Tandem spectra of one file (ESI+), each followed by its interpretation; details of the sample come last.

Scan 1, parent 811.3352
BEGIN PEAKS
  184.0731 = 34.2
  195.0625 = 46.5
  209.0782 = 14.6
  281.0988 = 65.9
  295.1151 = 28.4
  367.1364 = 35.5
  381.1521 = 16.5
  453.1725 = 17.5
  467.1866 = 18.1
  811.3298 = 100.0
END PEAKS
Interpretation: Formula: undetermined. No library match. RT 10.5 min.

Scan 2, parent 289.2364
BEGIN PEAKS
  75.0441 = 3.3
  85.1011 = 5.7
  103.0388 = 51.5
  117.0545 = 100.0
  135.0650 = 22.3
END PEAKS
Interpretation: Fragments with one fitting formula: 117.0545 C5H9O3+, 103.0388 C4H7O3+, 85.1011 C6H13+. Formula: undetermined. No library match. RT 11.0 min.

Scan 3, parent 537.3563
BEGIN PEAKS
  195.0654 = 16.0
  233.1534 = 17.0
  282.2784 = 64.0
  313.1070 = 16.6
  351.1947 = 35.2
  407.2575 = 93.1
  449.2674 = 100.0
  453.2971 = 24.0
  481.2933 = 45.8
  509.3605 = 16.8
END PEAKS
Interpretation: Formula: undetermined. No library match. RT 11.5 min.

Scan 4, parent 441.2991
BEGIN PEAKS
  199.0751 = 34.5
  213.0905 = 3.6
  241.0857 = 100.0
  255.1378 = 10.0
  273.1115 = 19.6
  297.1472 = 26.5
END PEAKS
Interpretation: Formula: undetermined. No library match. RT 11.5 min.

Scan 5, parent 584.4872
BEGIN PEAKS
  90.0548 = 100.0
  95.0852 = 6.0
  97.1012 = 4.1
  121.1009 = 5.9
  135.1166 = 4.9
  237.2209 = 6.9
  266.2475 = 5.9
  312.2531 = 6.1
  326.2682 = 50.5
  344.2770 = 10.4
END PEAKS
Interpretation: Fragments with one fitting formula: 121.1009 C9H13+, 95.0852 C7H11+, 90.0548 C3H8NO2+. Formula: undetermined. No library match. RT 11.7 min.
